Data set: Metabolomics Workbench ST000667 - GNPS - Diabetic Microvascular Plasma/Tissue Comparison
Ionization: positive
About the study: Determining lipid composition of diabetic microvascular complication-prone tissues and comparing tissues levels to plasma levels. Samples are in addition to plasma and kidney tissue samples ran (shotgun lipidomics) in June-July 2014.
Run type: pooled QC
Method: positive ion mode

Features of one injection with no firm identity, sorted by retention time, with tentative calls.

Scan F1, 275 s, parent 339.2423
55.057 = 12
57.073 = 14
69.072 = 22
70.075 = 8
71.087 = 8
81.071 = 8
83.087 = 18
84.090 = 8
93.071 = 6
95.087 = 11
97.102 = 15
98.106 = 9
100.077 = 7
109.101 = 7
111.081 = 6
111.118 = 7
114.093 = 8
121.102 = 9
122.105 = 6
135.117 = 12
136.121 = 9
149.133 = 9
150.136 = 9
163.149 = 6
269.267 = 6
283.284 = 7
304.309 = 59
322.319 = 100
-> Small ions: 163.149 C12H19+, 149.133 C11H17+, 135.117 C10H15+, 121.102 C9H13+, 114.093 C6H12NO+, 111.118 C8H15+, 100.077 C5H10NO+, 97.102 C7H13+, 95.087 C7H11+, 93.071 C7H9+, 81.071 C6H9+, 71.087 C5H11+.

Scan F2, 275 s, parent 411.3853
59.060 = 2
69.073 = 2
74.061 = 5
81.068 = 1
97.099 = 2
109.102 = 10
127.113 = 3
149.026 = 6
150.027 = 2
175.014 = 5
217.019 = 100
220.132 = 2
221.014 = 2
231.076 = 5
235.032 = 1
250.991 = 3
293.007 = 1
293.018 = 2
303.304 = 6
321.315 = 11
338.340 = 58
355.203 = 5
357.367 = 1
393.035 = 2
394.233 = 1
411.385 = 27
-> Small ions: 109.102 C8H13+, 74.061 C3H8NO+.

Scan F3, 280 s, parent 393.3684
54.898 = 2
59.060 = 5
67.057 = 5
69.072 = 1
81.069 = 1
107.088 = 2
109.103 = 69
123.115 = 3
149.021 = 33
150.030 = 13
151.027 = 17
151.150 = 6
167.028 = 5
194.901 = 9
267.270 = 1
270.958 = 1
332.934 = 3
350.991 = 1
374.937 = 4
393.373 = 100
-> Small ions: 151.150 C11H19+, 59.060 C2H7N2+.

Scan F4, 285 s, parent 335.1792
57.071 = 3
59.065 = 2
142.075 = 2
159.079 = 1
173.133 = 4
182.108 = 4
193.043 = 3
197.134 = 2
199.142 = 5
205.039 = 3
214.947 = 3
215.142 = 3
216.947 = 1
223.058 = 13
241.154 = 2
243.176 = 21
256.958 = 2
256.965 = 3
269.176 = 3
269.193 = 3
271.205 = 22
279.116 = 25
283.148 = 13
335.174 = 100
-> Small ions: 173.133 C13H17+, 57.071 C4H9+.

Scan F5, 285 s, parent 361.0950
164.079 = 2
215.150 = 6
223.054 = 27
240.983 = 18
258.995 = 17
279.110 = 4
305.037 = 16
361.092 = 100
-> Formula candidates: C16H17N4O4S+ (90% of fragment height).

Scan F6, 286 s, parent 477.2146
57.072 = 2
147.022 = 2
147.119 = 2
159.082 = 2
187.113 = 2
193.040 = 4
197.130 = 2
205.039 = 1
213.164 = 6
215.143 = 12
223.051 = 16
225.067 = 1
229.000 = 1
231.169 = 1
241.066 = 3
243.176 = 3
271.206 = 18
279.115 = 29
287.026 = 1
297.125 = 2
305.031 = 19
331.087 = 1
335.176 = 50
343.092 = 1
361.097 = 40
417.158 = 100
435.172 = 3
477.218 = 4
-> Formula candidates: C31H29N2O3+ (89% of fragment height).

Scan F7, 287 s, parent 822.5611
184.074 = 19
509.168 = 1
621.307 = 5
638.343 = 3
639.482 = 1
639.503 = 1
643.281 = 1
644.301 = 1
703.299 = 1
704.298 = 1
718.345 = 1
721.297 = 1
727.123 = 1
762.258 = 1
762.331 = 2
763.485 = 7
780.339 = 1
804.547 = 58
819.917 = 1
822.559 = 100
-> Ion formula probably C46H81NO9P+. A better scan would help confirm this.

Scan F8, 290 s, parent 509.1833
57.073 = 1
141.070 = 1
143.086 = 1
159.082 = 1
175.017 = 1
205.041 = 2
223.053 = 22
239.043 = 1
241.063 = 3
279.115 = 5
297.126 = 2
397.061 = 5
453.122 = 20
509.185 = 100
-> Reads as metal adduct ion.

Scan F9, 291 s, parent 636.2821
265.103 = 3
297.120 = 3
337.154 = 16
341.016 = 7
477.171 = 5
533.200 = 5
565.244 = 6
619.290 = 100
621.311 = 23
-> Formula candidates: C28H46NO15+ (77% of fragment height).

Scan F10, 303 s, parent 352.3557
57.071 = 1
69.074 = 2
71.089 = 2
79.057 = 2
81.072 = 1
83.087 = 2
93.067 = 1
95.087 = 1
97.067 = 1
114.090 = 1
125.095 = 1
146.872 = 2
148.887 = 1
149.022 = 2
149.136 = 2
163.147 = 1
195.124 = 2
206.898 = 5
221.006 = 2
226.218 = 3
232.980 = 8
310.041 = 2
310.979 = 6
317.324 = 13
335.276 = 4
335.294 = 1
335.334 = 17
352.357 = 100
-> Ion formula probably C23H46NO+.

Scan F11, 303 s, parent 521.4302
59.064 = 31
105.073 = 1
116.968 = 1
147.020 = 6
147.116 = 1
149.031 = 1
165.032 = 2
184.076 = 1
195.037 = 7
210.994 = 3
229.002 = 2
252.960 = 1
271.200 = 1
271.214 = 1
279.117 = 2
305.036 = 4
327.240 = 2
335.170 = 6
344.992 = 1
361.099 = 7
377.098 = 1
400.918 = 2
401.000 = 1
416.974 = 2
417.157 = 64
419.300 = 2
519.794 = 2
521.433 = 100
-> Ion formula C31H57N2O4+; adduct and structure open. This ion alone may not settle the call.

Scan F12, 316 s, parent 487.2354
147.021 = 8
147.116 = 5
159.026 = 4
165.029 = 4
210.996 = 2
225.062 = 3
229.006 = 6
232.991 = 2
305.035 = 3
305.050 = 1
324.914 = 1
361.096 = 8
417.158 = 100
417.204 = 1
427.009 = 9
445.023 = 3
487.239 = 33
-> C24H41O6P2+; most likely C24H40O6P2 as [M+H]+. No structure assigned.
Peak formulas, by exact mass: 487.239 precursor; 417.158 C19H31O6P2+ (C5H10 lost); 361.096 C15H23O6P2+ (C9H18 lost); 147.021 C5H8O3P+
Chance of each structure for C24H40O6P2 [M+H]+: CC(C)(C)COP1OCC2(CO1)COP(Oc1ccc(C(C)(C)C)cc1C(C)(C)C)OC2 (in silico), p=20%; something else, p=80%

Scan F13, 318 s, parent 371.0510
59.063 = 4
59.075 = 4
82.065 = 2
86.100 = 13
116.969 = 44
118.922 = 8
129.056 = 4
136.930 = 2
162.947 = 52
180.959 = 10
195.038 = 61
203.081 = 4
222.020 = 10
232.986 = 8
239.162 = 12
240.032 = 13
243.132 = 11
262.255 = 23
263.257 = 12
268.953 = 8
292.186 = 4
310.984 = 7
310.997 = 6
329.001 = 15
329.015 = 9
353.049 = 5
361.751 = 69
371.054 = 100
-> Reads as metal adduct ion. A better scan would help confirm this.

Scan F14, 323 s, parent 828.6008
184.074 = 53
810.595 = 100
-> Ion formula probably C46H85NO9P+. What was isolated is the M+2 isotope of that ion.

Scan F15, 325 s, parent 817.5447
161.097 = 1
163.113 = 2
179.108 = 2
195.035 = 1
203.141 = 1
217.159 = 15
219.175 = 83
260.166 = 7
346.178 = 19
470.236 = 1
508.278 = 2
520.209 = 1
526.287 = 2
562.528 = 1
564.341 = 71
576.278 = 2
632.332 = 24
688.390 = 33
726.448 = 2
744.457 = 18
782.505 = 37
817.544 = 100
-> C48H73N4O7+; most likely C48H69N3O7 as [M+NH4]+. No structure assigned.
Peak formulas, by exact mass: 817.544 precursor; 744.457 C44H62N3O7+ (C4H11N lost); 632.332 C36H46N3O7+ (C12H27N lost); 564.341 C33H46N3O5+; 260.166 C16H22NO2+; 219.175 C15H23O+; 217.159 C15H21O+
Chance of each structure for C48H69N3O7 [M+NH4]+: CC(C)(C)c1cc(Cn2c(=O)n(Cc3cc(C(C)(C)C)c(O)c(C(C)(C)C)c3)c(=O)n(C(O)c3cc(C(C)(C)C)c(O)c(C(C)(C)C)c3)c2=O)cc(C(C)(C)C)c1O (in silico), p=12%; CC(C)(C)c1cc(Cn2c(=O)n(Cc3cc(C(C)(C)C)c(O)c(C(C)(C)C)c3)c(=O)n(Cc3cc(C(C)(C)C)c(O)c(C(C)(C)CO)c3)c2=O)cc(C(C)(C)C)c1O (in silico), p=4%; something else, p=84%
